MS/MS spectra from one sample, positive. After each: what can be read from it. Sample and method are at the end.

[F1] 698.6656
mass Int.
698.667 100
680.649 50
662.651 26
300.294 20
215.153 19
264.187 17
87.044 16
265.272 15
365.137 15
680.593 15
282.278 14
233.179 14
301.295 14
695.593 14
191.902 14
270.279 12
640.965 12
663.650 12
Fragments: 282.278 C18H36NO+, 270.279 C17H36NO+, 87.044 C4H7O2+. Tentative composition C43H88NO5+. Elutes at 9.5 min.

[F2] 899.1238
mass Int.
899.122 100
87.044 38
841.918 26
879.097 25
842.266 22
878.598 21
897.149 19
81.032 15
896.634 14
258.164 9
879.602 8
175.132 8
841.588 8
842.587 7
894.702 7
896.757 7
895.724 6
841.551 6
Small ions: 87.044 C4H7O2+. Elutes at 9.5 min.

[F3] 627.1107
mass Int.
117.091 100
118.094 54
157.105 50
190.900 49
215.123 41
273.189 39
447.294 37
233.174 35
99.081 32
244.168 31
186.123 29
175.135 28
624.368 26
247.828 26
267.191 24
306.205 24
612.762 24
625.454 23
Small ions: 117.091 C6H13O2+, 99.081 C6H11O+. Elutes at 9.5 min.

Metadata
Acquired on: maXis
Study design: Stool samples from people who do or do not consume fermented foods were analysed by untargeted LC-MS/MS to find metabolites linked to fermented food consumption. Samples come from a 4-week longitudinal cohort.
Sample metadata: run type: blank
Dataset: Danone fermentation study
Repository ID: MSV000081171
